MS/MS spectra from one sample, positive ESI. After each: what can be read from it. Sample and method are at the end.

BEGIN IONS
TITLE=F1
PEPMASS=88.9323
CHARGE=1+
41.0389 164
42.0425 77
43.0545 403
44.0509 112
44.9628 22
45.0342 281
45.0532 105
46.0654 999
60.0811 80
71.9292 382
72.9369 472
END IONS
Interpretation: Reads as iron adduct ion (FeHO2+).

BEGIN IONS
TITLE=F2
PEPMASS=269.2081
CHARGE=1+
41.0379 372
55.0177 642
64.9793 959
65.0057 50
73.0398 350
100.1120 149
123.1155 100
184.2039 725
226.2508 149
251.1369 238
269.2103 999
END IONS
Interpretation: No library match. Formula: undetermined. Small ions: 55.0177 C3H3O+, 41.0379 C3H5+.

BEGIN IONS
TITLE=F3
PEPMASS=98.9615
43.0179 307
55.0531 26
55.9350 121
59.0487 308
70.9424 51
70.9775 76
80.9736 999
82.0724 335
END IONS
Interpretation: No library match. Formula: undetermined.

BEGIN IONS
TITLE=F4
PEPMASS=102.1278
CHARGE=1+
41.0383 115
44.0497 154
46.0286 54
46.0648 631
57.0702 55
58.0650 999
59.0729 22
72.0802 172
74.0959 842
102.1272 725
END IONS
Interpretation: [M+H]+ of C6H15N, probably Triethylamine, CCN(CC)CC. Likely class: Organonitrogen compounds.
Annotated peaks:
  m/z 41.0383 C3H5+ loss of C3H11N
  m/z 44.0497 C2H6N+ loss of C4H10
  m/z 46.0648 C2H8N+ loss of C4H8
  m/z 57.0702 C4H9+ loss of C2H7N
  m/z 58.0650 C3H8N+ loss of C3H8
  m/z 72.0802 C4H10N+ loss of C2H6
  m/z 74.0959 C4H12N+ loss of C2H4
  m/z 102.1272 C6H16N+ precursor
Possible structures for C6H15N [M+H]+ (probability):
  Triethylamine, CCN(CC)CC (0.80)
  something else (0.20)

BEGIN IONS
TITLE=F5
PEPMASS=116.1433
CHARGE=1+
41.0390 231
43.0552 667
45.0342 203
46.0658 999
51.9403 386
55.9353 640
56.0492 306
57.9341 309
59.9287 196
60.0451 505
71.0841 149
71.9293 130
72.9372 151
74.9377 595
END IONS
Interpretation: Likely formula C7H17N ([M+H]+, ion C7H18N+). Much of the strong signal is not assigned to this ion.

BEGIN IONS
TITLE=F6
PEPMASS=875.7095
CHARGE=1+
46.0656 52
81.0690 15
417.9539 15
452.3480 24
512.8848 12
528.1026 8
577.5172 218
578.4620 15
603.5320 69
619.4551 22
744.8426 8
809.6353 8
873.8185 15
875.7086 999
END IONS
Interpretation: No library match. Formula: undetermined. Small ions: 81.0690 C6H9+, 46.0656 C2H8N+.

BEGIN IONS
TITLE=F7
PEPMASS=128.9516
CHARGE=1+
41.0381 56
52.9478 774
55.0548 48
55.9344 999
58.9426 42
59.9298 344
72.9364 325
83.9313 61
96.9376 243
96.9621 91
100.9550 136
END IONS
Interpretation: Reads as inorganic or metal-containing ion.

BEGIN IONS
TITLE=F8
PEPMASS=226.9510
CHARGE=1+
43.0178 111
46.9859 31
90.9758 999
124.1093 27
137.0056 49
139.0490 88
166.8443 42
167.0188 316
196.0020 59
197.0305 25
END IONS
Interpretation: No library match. Formula: undetermined. Small ions: 43.0178 C2H3O+.

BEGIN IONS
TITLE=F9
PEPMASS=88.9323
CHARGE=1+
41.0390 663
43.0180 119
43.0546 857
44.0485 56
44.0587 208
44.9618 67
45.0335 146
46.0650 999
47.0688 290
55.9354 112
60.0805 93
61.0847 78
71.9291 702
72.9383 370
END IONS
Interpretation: Reads as iron adduct ion (FeHO2+).

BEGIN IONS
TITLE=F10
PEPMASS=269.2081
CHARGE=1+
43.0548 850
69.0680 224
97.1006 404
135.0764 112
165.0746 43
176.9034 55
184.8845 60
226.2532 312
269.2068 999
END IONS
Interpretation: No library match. Formula: undetermined. Small ions: 43.0548 C3H7+.

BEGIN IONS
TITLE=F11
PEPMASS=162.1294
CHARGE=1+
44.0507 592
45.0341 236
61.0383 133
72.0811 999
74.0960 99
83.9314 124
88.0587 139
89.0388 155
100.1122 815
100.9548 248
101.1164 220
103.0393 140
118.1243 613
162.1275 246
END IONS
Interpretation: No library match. Formula: undetermined. Small ions: 100.1122 C6H14N+, 89.0388 C7H5+, 74.0960 C4H12N+.

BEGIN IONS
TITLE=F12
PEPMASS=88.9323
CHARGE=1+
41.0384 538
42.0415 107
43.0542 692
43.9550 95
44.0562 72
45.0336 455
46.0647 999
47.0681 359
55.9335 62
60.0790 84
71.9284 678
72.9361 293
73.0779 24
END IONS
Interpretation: Reads as iron adduct ion (FeHO2+).

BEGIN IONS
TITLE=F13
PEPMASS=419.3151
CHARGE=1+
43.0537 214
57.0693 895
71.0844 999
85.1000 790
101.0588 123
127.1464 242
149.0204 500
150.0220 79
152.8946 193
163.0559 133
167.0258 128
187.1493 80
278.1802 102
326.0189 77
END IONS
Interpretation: [M+H]+ of C26H42O4; a weak lead is Diisononyl phthalate, CC(C)CCCCCCOC(=O)c1ccccc1C(=O)OCCCCCCC(C)C or something close to it. Likely class: Benzene and substituted derivatives. This scan alone may not settle the call.
Annotated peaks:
  m/z 43.0537 C3H7+
  m/z 57.0693 C4H9+
  m/z 71.0844 C5H11+
  m/z 85.1000 C6H13+
  m/z 101.0588 C5H9O2+
Possible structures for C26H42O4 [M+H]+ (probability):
  Diisononyl phthalate, CC(C)CCCCCCOC(=O)c1ccccc1C(=O)OCCCCCCC(C)C (0.54)
  Bis(3,5,5-trimethylhexyl) phthalate, CC(CCOC(=O)c1ccccc1C(=O)OCCC(C)CC(C)(C)C)CC(C)(C)C (0.05)
  bis(2,4-dimethylheptyl) benzene-1,2-dicarboxylate, CCCC(C)CC(C)COC(=O)c1ccccc1C(=O)OCC(C)CC(C)CCC (0.03)
  something else (0.38)

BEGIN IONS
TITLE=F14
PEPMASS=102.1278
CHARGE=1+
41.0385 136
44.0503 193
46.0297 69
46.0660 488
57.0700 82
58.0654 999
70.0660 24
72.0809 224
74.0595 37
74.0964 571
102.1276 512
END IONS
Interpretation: [M+H]+ of C6H15N, probably Triethylamine, CCN(CC)CC. Likely class: Organonitrogen compounds.
Annotated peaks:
  m/z 41.0385 C3H5+ loss of C3H11N
  m/z 44.0503 C2H6N+ loss of C4H10
  m/z 57.0700 C4H9+ loss of C2H7N
  m/z 58.0654 C3H8N+ loss of C3H8
  m/z 72.0809 C4H10N+ loss of C2H6
  m/z 74.0964 C4H12N+ loss of C2H4
  m/z 102.1276 C6H16N+ precursor
Possible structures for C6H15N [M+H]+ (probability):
  Triethylamine, CCN(CC)CC (0.80)
  something else (0.20)

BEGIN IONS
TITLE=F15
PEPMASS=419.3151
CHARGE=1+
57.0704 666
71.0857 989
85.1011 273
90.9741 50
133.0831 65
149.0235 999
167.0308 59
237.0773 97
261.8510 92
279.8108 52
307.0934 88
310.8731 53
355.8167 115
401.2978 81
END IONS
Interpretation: Best ion formula, uncertain: C26H43O4+. The call may need more than this one scan.
Annotated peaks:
  m/z 57.0704 C4H9+
  m/z 71.0857 C5H11+
  m/z 85.1011 C6H13+
  m/z 149.0235 C8H5O3+

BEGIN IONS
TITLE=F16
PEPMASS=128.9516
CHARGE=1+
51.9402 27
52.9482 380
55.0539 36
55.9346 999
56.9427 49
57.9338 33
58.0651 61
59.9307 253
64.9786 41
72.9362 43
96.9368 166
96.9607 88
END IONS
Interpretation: Reads as inorganic or metal-containing ion.

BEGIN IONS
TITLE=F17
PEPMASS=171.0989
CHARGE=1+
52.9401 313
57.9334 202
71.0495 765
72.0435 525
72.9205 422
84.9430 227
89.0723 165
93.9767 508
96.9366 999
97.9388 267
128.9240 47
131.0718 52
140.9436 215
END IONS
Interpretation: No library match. Formula: undetermined.

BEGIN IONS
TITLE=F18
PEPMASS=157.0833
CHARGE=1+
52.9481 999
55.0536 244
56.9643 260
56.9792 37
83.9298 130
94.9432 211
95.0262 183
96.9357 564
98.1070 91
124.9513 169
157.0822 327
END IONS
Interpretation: Reads as inorganic or metal-containing ion.

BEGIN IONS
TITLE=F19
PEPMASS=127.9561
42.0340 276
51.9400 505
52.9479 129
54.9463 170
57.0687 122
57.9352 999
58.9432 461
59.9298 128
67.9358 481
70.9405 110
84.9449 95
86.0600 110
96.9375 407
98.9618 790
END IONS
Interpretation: Reads as inorganic or metal-containing ion.

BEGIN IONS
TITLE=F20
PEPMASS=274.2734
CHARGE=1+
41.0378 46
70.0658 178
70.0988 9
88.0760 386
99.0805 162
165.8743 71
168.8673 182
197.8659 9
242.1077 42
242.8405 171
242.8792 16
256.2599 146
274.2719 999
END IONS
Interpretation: Ion formula C16H36NO2+; adduct and structure open.
Annotated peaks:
  m/z 41.0378 C3H5+
  m/z 70.0658 C4H8N+
  m/z 88.0760 C4H10NO+ loss of C12H26O
  m/z 99.0805 C6H11O+ loss of C10H25NO
  m/z 274.2719 C16H36NO2+ precursor
Possible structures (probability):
  Palmitic acid, CCCCCCCCCCCCCCCC(=O)O as [M+NH4]+ (0.30)
  Lauryldiethanolamine, CCCCCCCCCCCCN(CCO)CCO as [M+H]+ (0.21)
  something else (0.49)

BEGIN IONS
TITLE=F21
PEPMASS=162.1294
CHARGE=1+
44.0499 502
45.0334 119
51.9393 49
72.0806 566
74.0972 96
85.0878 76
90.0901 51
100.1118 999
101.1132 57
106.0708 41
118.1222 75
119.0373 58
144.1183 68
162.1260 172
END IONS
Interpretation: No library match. Formula: undetermined. Small ions: 100.1118 C6H14N+, 72.0806 C4H10N+, 44.0499 C2H6N+.

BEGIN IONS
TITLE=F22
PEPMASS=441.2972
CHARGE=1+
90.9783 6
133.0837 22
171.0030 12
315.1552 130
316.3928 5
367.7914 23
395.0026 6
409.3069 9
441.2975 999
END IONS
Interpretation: Likely formula C26H42O4 ([M+Na]+, ion C26H42NaO4+). Likely class: Benzene and substituted derivatives.
Annotated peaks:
  m/z 90.9783 C3NaO2+
  m/z 315.1552 C17H24NaO4+ loss of C9H18
  m/z 441.2975 C26H42NaO4+ precursor
Possible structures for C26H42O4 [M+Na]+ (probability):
  Diisononyl phthalate, CC(C)CCCCCCOC(=O)c1ccccc1C(=O)OCCCCCCC(C)C (0.30)
  Bis(3,5,5-trimethylhexyl) phthalate, CC(CCOC(=O)c1ccccc1C(=O)OCCC(C)CC(C)(C)C)CC(C)(C)C (0.07)
  bis(2-methyloctyl) benzene-1,2-dicarboxylate, CCCCCCC(C)COC(=O)c1ccccc1C(=O)OCC(C)CCCCCC (0.03)
  something else (0.60)

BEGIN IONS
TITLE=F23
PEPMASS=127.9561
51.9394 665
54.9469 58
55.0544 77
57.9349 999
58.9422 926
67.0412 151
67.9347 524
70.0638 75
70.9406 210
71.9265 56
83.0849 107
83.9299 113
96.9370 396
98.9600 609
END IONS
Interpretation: Reads as inorganic or metal-containing ion.

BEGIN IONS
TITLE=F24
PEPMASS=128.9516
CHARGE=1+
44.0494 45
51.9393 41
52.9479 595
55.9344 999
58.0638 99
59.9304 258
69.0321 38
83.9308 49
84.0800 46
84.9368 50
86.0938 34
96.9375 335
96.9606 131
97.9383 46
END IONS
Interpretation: Reads as inorganic or metal-containing ion.

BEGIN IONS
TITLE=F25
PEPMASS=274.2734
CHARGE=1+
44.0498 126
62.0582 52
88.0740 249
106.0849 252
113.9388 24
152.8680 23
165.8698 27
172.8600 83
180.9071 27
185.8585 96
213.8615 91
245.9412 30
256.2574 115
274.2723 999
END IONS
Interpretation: Ion formula C16H36NO2+; adduct and structure open.

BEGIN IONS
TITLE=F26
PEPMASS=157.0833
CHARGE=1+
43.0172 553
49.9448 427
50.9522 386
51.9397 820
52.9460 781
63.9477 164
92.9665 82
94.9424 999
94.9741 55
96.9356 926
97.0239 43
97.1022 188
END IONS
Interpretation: Reads as inorganic or metal-containing ion. This scan alone may not settle the call.

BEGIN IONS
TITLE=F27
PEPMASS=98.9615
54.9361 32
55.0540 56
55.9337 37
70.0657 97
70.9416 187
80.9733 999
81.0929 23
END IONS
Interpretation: Reads as inorganic or metal-containing ion.

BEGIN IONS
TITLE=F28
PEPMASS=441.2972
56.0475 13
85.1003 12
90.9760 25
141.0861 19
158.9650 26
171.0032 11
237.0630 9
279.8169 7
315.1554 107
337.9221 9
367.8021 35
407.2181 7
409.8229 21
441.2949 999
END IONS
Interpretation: Likely formula C26H42O4 ([M+Na]+, ion C26H42NaO4+).

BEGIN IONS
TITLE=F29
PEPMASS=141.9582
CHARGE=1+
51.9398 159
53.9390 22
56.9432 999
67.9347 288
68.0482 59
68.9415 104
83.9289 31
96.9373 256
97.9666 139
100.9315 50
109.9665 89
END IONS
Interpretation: Reads as inorganic or metal-containing ion.

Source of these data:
Source: Homo sapiens
Acquired on: 6545 Q-TOF LC/MS
Study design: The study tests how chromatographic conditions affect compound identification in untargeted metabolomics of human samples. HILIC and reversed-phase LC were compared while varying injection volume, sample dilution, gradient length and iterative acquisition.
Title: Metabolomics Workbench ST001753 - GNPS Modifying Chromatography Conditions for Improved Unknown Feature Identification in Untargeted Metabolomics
